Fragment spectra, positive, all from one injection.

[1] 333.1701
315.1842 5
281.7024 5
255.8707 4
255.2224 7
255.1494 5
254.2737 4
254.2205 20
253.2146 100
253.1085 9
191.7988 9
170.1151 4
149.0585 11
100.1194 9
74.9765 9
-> [M+Na]+ of C14H30O5S; a weak lead is C12-ae1s (tentative), CCCCCCCCCCCCOCCOS(=O)(=O)O or something close to it. A better scan would help confirm this. (p = 0.59). Eluted at 337 s.
Ranked candidates for C14H30O5S [M+Na]+: 59% C12-ae1s (tentative), CCCCCCCCCCCCOCCOS(=O)(=O)O | 41% not listed
Peak assignments: 253.1085 = C10H21O5S+ | 253.2146 = C14H30NaO2+

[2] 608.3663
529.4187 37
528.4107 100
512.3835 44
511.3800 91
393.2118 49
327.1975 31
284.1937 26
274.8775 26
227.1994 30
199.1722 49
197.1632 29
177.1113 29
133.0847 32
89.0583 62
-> Precursor loses SO3 to 528.4107. Fragments with one fitting formula: 89.0583 C4H9O2+. Possible markers: 89.0583 (polyethylene glycol unit). Formula: undetermined. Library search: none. Eluted at 338 s.

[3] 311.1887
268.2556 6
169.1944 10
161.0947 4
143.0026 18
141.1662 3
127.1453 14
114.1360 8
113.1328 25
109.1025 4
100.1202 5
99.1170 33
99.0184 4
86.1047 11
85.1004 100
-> [M+H]+ of C14H30O5S; a weak lead is C12-ae1s (tentative), CCCCCCCCCCCCOCCOS(=O)(=O)O or something close to it. Another ion of the same compound would help confirm this. (p = 0.53). Eluted at 338 s.
Peak assignments: 85.1004 = C6H13+ | 99.1170 = C7H15+ | 113.1328 = C8H17+ | 161.0947 = C11H13O+ | 169.1944 = C12H25+

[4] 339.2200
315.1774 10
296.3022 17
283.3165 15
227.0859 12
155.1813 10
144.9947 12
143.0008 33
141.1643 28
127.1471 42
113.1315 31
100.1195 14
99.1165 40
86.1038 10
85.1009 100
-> Fragments with one fitting formula: 141.1643 C10H21+, 127.1471 C9H19+, 113.1315 C8H17+, 99.1165 C7H15+, 85.1009 C6H13+. Formula: undetermined. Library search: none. Eluted at 392 s.

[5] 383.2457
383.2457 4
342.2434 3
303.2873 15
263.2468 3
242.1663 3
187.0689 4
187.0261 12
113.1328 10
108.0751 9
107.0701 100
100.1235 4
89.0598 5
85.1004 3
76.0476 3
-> [M+H]+ of C18H38O6S; probably 2-(2-tetradecoxyethoxy)ethyl hydrogen sulfate, CCCCCCCCCCCCCCOCCOCCOS(=O)(=O)O or a near isomer. (p = 0.72). Eluted at 399 s.
Ranked candidates for C18H38O6S [M+H]+: 72% 2-(2-tetradecoxyethoxy)ethyl hydrogen sulfate, CCCCCCCCCCCCCCOCCOCCOS(=O)(=O)O | 28% not listed
Peak assignments: 89.0598 = C4H9O2+ | 107.0701 = C4H11O3+ | 113.1328 = C8H17+ | 187.0261 = C4H11O6S+ | 303.2873 = C18H39O3+ | 383.2457 = precursor

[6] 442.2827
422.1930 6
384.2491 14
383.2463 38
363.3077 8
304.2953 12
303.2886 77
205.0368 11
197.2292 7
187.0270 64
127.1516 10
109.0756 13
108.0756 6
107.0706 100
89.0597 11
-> Fragments with one fitting formula: 107.0706 C4H11O3+, 89.0597 C4H9O2+. Formula: undetermined. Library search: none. Eluted at 401 s.

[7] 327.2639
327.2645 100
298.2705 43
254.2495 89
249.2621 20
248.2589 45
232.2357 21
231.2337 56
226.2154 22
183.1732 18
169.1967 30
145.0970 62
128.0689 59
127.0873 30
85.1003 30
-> Tentative composition C18H35N2O3+. Eluted at 337 s.

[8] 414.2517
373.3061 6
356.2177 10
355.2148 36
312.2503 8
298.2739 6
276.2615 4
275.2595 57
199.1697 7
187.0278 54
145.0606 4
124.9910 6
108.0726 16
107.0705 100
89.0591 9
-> Likely formula C18H36O7S ([M+NH4]+, ion C18H40NO7S+). (p = 0.86). Eluted at 349 s.
Ranked candidates for C18H36O7S [M+NH4]+: 16% CCCCCCCCCCCCOCCOCCOS(=O)(=O)OC(C)=O (in silico) | 84% not listed
Peak assignments: 89.0591 = C4H9O2+ | 107.0705 = C4H11O3+ | 124.9910 = C2H5O4S+ | 187.0278 = C4H11O6S+ | 199.1697 = C12H23O2+ | 275.2595 = C16H35O3+ | 312.2503 = C18H34NO3+ | 355.2148 = C16H35O6S+

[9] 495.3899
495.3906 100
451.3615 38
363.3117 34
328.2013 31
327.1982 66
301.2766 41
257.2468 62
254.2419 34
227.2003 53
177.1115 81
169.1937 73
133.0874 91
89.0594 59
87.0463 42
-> Tentative composition C26H55O8+. Eluted at 379 s.

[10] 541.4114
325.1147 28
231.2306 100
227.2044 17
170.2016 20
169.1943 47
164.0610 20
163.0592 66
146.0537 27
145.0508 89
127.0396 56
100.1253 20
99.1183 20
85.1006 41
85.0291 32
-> Fragments with one fitting formula: 169.1943 C12H25+, 85.1006 C6H13+, 85.0291 C4H5O2+. Formula: undetermined. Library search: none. Eluted at 341 s.

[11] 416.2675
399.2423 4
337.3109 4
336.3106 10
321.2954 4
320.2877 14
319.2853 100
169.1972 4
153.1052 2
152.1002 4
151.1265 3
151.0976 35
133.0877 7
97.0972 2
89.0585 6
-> [M+NH4]+ of C18H38O7S; a weak lead is 2-[2-(2-dodecoxyethoxy)ethoxy]ethyl hydrogen sulfate, CCCCCCCCCCCCOCCOCCOCCOS(=O)(=O)O or something close to it. (p = 0.61). Eluted at 356 s.
Ranked candidates for C18H38O7S [M+NH4]+: 61% 2-[2-(2-dodecoxyethoxy)ethoxy]ethyl hydrogen sulfate, CCCCCCCCCCCCOCCOCCOCCOS(=O)(=O)O | 39% not listed
Peak assignments: 89.0585 = C4H9O2+ | 151.0976 = C6H15O4+ | 319.2853 = C18H39O4+

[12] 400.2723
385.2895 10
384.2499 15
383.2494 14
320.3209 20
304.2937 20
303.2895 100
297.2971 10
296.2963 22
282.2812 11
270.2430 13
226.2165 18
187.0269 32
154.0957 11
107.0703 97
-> Likely formula C18H38O6S ([M+NH4]+, ion C18H42NO6S+). (p = 0.80). Eluted at 401 s.
Ranked candidates for C18H38O6S [M+NH4]+: 51% 2-(2-tetradecoxyethoxy)ethyl hydrogen sulfate, CCCCCCCCCCCCCCOCCOCCOS(=O)(=O)O | 49% not listed
Peak assignments: 107.0703 = C4H11O3+ | 187.0269 = C4H11O6S+ | 270.2430 = C16H32NO2+ | 303.2895 = C18H39O3+

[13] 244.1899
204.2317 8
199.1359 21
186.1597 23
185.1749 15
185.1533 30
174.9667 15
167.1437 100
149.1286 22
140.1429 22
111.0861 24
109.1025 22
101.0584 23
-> Tentative composition C13H26NO3+. (p = 0.64). Eluted at 343 s.
Peak assignments: 101.0584 = C5H9O2+ | 109.1025 = C8H13+ | 140.1429 = C9H18N+ | 167.1437 = C11H19O+ | 185.1533 = C11H21O2+

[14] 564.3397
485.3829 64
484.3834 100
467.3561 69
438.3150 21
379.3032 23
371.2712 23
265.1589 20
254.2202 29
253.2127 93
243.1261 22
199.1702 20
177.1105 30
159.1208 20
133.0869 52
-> Precursor loses SO3 to 484.3834. Formula: undetermined. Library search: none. Eluted at 337 s.

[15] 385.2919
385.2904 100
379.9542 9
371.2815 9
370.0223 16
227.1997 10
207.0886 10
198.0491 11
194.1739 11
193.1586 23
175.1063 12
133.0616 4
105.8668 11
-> Composition C20H42NaO5+; not identified further. Another ion of the same compound would help confirm this. Eluted at 365 s.

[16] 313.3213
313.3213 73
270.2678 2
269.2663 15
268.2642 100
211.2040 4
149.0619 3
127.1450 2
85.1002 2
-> Precursor loses C2H7N to 268.2642. Tentative formulas, best first: C19H41N2O+ 0.41. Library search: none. Eluted at 343 s.

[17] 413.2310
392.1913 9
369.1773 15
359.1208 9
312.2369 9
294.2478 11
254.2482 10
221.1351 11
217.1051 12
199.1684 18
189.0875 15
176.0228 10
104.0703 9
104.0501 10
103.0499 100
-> Fragments with one fitting formula: 104.0703 C4H10NO2+, 104.0501 C7H6N+. Formula: undetermined. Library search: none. Eluted at 341 s.

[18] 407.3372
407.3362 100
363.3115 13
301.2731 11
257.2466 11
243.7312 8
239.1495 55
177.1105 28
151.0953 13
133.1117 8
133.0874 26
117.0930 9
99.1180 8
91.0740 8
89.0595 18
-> [M+H]+ of C22H46O6; a weak lead is Laureth-5, CCCCCCCCCCCCOCCOCCOCCOCCOCCO or something close to it. (p = 0.62). Eluted at 372 s.
Ranked candidates for C22H46O6 [M+H]+: 62% Laureth-5, CCCCCCCCCCCCOCCOCCOCCOCCOCCO | 4% CCCCCCCCCC(C)COCCOCCOCCOCCOCCO | 3% CCCCCCCC(C)CCCOCCOCCOCCOCCOCCO | 3% CCCCCCCCC(C)CCOCCOCCOCCOCCOCCO | 3% CCCCCCC(C)CCCCOCCOCCOCCOCCOCCO | 25% not listed
Peak assignments: 91.0740 = C4H11O2+ | 99.1180 = C7H15+ | 151.0953 = C6H15O4+ | 239.1495 = C10H23O6+ | 257.2466 = C16H33O2+ | 301.2731 = C18H37O3+ | 363.3115 = C20H43O5+ | 407.3362 = precursor

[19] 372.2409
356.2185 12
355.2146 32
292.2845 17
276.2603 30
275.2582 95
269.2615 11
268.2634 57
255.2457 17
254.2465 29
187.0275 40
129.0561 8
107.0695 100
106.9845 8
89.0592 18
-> [M+NH4]+ of C16H34O6S; a weak lead is 2-(2-dodecoxyethoxy)ethyl hydrogen sulfate, CCCCCCCCCCCCOCCOCCOS(=O)(=O)O or something close to it. (p = 0.59). Eluted at 349 s.
Ranked candidates for C16H34O6S [M+NH4]+: 59% 2-(2-dodecoxyethoxy)ethyl hydrogen sulfate, CCCCCCCCCCCCOCCOCCOS(=O)(=O)O | 41% not listed
Peak assignments: 89.0592 = C4H9O2+ | 107.0695 = C4H11O3+ | 187.0275 = C4H11O6S+ | 275.2582 = C16H35O3+ | 355.2146 = C16H35O6S+

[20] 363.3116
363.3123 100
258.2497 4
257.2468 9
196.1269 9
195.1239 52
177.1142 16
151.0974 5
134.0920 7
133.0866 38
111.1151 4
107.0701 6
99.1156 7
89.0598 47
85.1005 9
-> [M+H]+ of C20H42O5; a weak lead is 3,6,9,12-Tetraoxatetracosan-1-ol, CCCCCCCCCCCCOCCOCCOCCOCCO or something close to it. Class: Organooxygen compounds. (p = 0.57). Eluted at 359 s.
Ranked candidates for C20H42O5 [M+H]+: 41% 3,6,9,12-Tetraoxatetracosan-1-ol, CCCCCCCCCCCCOCCOCCOCCOCCO | 59% not listed
Peak assignments: 85.1005 = C6H13+ | 99.1156 = C7H15+ | 107.0701 = C4H11O3+ | 151.0974 = C6H15O4+ | 195.1239 = C8H19O5+ | 257.2468 = C16H33O2+ | 363.3123 = precursor

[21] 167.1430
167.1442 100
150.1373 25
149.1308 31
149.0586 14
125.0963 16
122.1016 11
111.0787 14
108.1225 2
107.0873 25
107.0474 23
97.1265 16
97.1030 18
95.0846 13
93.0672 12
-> Likely formula C11H18O ([M+H]+, ion C11H19O+). Eluted at 344 s.

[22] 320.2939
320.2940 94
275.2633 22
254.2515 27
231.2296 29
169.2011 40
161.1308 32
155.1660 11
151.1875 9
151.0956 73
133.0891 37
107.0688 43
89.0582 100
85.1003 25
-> Fragments with one fitting formula: 107.0688 C4H11O3+, 85.1003 C6H13+. Formula: undetermined. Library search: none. Eluted at 352 s.

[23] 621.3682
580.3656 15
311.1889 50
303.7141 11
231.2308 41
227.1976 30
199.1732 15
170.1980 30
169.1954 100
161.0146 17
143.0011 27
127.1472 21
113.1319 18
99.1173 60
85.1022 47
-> Tentative composition C28H61O10S2+. A better scan would help confirm this. (p = 0.74). Eluted at 342 s.
Peak assignments: 85.1022 = C6H13+ | 99.1173 = C7H15+ | 113.1319 = C8H17+ | 127.1472 = C9H19+ | 143.0011 = C2H7O5S+ | 169.1954 = C12H25+ | 231.2308 = C14H31O2+ | 311.1889 = C14H31O5S+

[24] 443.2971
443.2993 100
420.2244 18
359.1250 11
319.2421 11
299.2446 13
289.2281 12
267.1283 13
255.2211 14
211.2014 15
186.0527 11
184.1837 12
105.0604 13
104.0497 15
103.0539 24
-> Composition C22H44NaO7+; not identified further. Another ion of the same compound would help confirm this. Eluted at 394 s.

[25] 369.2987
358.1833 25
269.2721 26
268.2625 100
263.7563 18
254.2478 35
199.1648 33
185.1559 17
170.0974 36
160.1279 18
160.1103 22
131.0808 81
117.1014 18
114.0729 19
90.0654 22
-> Tentative composition C22H41O4+. A better scan would help confirm this. Much of the strong signal is not assigned to this ion. Eluted at 344 s.

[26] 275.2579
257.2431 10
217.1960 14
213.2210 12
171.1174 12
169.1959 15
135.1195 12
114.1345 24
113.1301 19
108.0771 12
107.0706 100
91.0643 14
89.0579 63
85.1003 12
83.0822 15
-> Fragments with one fitting formula: 169.1959 C12H25+, 107.0706 C4H11O3+, 85.1003 C6H13+. Formula: undetermined. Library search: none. Eluted at 350 s.

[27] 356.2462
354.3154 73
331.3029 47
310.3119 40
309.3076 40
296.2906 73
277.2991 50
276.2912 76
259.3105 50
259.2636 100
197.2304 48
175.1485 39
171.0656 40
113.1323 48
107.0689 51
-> Fragments with one fitting formula: 113.1323 C8H17+, 107.0689 C4H11O3+. Formula: undetermined. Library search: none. Eluted at 395 s.

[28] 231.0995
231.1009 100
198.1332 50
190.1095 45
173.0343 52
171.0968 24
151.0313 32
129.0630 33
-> Composition C12H16NaO3+; not identified further. Another ion of the same compound would help confirm this. Much of the strong signal is not assigned to this ion. Eluted at 336 s.

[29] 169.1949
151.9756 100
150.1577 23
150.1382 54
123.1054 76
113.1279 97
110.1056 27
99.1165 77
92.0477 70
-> Tentative composition C12H25+. Much of the strong signal is not assigned to this ion. Eluted at 342 s.

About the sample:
Species named by the depositors: Homo sapiens
MS platform: maXis
Sample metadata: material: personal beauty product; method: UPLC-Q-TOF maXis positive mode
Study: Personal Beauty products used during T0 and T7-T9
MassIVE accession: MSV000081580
